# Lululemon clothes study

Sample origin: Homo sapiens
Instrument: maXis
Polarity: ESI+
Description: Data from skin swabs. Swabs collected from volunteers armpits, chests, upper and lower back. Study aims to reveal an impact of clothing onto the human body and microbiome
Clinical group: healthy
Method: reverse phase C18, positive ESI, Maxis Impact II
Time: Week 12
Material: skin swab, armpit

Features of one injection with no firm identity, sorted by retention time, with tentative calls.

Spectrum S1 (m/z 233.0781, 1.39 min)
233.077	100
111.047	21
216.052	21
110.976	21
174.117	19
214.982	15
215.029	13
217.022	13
Best ion formula, uncertain: C11H14NaO4+. This scan alone may not settle the call.

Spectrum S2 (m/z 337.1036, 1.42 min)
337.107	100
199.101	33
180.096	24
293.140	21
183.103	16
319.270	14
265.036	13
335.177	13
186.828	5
Best ion formula, uncertain: C18H18NaO5+. This ion alone may not settle the call.

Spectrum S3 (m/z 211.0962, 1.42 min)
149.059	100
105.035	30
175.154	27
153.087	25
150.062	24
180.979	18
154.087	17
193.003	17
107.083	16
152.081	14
[M+H]+ of C11H14O4, probably 2-(2-Hydroxyethoxy)ethyl benzoate, O=C(OCCOCCO)c1ccccc1.
Candidates for C11H14O4 [M+H]+, with the chance of each: 2-(2-Hydroxyethoxy)ethyl benzoate, O=C(OCCOCCO)c1ccccc1: 70% | none of these: 30%
Annotated peaks: 149.059: C9H9O2+ (*CCOC(=O)c1ccccc1) | 105.035: C7H5O+ benzoyl

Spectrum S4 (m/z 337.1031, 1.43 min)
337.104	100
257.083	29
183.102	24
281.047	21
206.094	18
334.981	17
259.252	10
[M+Na]+ of C18H18O5, probably Diethylene glycol dibenzoate, O=C(OCCOCCOC(=O)c1ccccc1)c1ccccc1. This ion alone may not settle the call.
Annotated peaks: 337.104: C18H18NaO5+ precursor | 257.083: C15H13O4+ | 183.102: C10H15O3+

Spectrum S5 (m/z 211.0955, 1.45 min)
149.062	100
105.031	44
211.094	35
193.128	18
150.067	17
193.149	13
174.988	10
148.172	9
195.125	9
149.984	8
Composition C11H15O4+; not identified further. This scan alone may not settle the call. Much of the strong signal is not assigned to this ion.

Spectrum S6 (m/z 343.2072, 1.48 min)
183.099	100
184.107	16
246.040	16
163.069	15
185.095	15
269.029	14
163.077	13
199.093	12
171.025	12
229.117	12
Composition C16H32NaO6+; not identified further. This scan alone may not settle the call.
Annotated peaks: 199.093: C8H16NaO4+ | 183.099: C8H16NaO3+ | 163.077: C10H11O2+

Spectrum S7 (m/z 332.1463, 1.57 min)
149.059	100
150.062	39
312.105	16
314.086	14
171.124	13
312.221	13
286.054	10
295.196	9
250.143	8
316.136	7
[M+NH4]+ of C18H18O5, probably Diethylene glycol dibenzoate, O=C(OCCOCCOC(=O)c1ccccc1)c1ccccc1. This scan alone may not settle the call.
Candidates for C18H18O5 [M+NH4]+, with the chance of each: Diethylene glycol dibenzoate, O=C(OCCOCCOC(=O)c1ccccc1)c1ccccc1: 83% | none of these: 17%
Annotated peaks: 250.143: C14H20NO3+ | 149.059: C9H9O2+ (*CCOC(=O)c1ccccc1)

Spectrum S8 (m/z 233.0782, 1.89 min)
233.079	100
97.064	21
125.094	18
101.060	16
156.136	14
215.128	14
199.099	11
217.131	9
Best ion formula, uncertain: C11H14NaO4+. This ion alone may not settle the call.

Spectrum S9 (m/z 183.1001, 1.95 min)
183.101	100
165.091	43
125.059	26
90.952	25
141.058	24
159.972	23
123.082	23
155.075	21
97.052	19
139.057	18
Composition C10H15O3+; not identified further. This scan alone may not settle the call.

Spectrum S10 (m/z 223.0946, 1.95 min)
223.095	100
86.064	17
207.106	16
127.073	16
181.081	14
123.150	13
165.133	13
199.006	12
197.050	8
Best ion formula, uncertain: C10H16NaO4+. This scan alone may not settle the call.

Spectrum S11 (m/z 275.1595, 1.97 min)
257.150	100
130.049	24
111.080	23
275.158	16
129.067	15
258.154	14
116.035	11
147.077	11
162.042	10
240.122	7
[M+H]+ of C12H22N2O5; best candidate, uncertain: N(2)-(3-hydroxy-3-methylhexanoyl)-glutamine, CCCC(C)(O)CC(=O)NC(CCC(N)=O)C(=O)O. Likely class: Carboxylic acids and derivatives.
Candidates for C12H22N2O5 [M+H]+, with the chance of each: N(2)-(3-hydroxy-3-methylhexanoyl)-glutamine, CCCC(C)(O)CC(=O)NC(CCC(N)=O)C(=O)O: 56% | none of these: 44%
Annotated peaks: 275.158: C12H23N2O5+ precursor | 257.150: C12H21N2O4+ | 240.122: C12H18NO4+ | 147.077: C5H11N2O3+ | 130.049: C5H8NO3+ | 129.067: C5H9N2O2+ | 116.035: C4H6NO3+ | 111.080: C7H11O+

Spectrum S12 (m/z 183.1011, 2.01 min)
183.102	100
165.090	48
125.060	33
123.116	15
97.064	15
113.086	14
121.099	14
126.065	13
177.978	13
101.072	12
Ion C10H15O3+, likely [M+H]+ of C10H14O3; structure open.
Candidates for C10H14O3 [M+H]+, with the chance of each: UNII-14V1A0283O, CC(=O)CCC1=CC(=O)OC1(C)C: 7% | 3-[(2R)-4-ethyl-2-methyl-5-oxofuran-2-yl]propanal, CCC1=CC(C)(CCC=O)OC1=O: 7% | 2-(2-oxopropyl)-3-propan-2-yl-2H-furan-5-one, CC(=O)CC1OC(=O)C=C1C(C)C: 7% | none of these: 79%
Annotated peaks: 183.102: C10H15O3+ precursor | 165.090: C10H13O2+ | 125.060: C7H9O2+ | 97.064: C6H9O+

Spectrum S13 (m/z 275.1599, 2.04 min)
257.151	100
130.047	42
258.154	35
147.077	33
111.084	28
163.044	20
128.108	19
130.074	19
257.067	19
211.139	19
Best ion formula, uncertain: C12H23N2O5+.

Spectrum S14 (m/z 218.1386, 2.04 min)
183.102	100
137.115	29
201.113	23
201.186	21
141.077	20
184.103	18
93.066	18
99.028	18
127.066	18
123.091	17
Best ion formula, uncertain: C10H20NO4+.

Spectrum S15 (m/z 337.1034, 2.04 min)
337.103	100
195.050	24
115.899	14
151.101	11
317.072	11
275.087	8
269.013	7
Best ion formula, uncertain: C18H18NaO5+. This ion alone may not settle the call.

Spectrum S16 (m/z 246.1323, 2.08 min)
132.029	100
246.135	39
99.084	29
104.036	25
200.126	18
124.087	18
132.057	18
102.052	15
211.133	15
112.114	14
Best ion formula, uncertain: C11H20NO5+. This scan alone may not settle the call.
Annotated peaks: 246.135: C11H20NO5+ precursor | 132.029: C4H6NO4+ | 112.114: C7H14N+ | 104.036: C3H6NO3+

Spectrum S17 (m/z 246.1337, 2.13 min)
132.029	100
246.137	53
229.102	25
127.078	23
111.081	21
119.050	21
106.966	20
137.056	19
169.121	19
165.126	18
Best ion formula, uncertain: C11H20NO5+. This scan alone may not settle the call.

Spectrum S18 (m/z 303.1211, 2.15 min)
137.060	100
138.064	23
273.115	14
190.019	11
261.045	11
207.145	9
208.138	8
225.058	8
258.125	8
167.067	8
Best ion formula, uncertain: C17H19O5+.
Annotated peaks: 273.115: C16H17O4+ | 137.060: C8H9O2+

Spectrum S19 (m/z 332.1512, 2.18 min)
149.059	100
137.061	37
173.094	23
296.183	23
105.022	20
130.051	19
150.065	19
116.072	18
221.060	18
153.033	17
Best ion formula, uncertain: C18H22NO5+. This scan alone may not settle the call.
Annotated peaks: 221.060: C15H9O2+ | 149.059: C9H9O2+ | 137.061: C8H9O2+ | 130.051: C5H8NO3+ | 116.072: C5H10NO2+

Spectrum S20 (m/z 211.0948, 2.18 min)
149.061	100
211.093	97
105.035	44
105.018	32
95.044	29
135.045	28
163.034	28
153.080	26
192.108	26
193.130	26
Candidate ion formulas, none certain: C11H15O4+ (score 0.24, explains 32%). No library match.

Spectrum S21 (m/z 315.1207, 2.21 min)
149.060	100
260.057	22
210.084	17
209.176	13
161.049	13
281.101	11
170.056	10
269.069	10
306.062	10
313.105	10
[M+H]+ of C18H18O5, probably Diethylene glycol dibenzoate, O=C(OCCOCCOC(=O)c1ccccc1)c1ccccc1. This scan alone may not settle the call.
Candidates for C18H18O5 [M+H]+, with the chance of each: Diethylene glycol dibenzoate, O=C(OCCOCCOC(=O)c1ccccc1)c1ccccc1: 90% | none of these: 10%
Annotated peaks: 149.060: C9H9O2+ (*CCOC(=O)c1ccccc1)

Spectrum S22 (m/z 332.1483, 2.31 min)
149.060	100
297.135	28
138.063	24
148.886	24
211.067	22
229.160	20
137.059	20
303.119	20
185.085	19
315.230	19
Best ion formula, uncertain: C18H22NO5+.

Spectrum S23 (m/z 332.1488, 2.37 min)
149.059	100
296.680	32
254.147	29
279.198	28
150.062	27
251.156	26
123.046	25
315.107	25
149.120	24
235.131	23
Best ion formula, uncertain: C18H22NO5+. This scan alone may not settle the call. Much of the strong signal is not assigned to this ion.

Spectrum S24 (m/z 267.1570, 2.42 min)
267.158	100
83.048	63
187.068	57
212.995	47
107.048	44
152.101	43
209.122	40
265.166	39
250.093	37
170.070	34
Best ion formula, uncertain: C15H23O4+. This scan alone may not settle the call.

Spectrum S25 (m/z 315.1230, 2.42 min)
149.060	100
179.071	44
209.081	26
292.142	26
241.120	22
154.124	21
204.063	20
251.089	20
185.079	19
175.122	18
Best ion formula, uncertain: C18H19O5+.

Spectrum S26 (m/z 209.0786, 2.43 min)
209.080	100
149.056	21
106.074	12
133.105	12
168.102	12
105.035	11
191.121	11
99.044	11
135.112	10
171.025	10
Best ion formula, uncertain: C9H14NaO4+. This scan alone may not settle the call.

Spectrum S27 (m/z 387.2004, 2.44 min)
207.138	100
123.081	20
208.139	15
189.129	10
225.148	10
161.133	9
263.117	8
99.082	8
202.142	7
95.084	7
Ion C19H31O8+, likely [M+H]+ of C19H30O8; structure open.
Candidates for C19H30O8 [M+H]+, with the chance of each: CC(=O)C=CC12OC1(C)CC(OC1OC(CO)C(O)C(O)C1O)CC2(C)C: 6% | Macarangioside D, CC(C=CC1C(CO)=CC(=O)CC1(C)C)OC1OC(CO)C(O)C(O)C1O: 5% | Apocynoside I, CC(O)C=CC1C(COC2OC(CO)C(O)C(O)C2O)=CC(=O)CC1(C)C: 4% | none of these: 85%
Annotated peaks: 225.148: C13H21O3+ | 207.138: C13H19O2+ | 189.129: C13H17O+ | 161.133: C12H17+ | 123.081: C8H11O+ | 99.082: C6H11O+ | 95.084: C7H11+

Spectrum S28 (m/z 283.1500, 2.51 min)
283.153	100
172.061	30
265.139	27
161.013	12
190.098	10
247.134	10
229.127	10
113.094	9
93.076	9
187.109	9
Mass differences fit H2O to 265.139. No formula scored well. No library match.

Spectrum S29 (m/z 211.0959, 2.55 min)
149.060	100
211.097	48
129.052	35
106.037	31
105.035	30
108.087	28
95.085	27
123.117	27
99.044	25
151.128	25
[M+H]+ of C11H14O4, probably 2-(2-Hydroxyethoxy)ethyl benzoate, O=C(OCCOCCO)c1ccccc1.

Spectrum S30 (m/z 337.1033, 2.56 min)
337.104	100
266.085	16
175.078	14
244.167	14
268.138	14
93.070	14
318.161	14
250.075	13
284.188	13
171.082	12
Best ion formula, uncertain: C18H18NaO5+. This ion alone may not settle the call.

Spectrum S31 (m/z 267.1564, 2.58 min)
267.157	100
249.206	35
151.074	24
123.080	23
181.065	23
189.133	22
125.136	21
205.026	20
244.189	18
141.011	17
Best ion formula, uncertain: C15H23O4+. This scan alone may not settle the call.

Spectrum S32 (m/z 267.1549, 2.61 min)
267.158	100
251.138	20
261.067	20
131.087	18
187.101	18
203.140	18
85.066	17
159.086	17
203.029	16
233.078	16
Best ion formula, uncertain: C13H24NaO4+. This scan alone may not settle the call. Much of the strong signal is not assigned to this ion.

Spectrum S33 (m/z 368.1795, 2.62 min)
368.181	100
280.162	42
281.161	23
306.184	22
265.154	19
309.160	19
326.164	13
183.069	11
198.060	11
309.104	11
Mass differences fit C3H9N to 309.104. No formula scored well. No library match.

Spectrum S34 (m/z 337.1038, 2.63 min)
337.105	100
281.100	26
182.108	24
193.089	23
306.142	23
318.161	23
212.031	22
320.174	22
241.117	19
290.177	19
Best ion formula, uncertain: C18H18NaO5+. This ion alone may not settle the call.
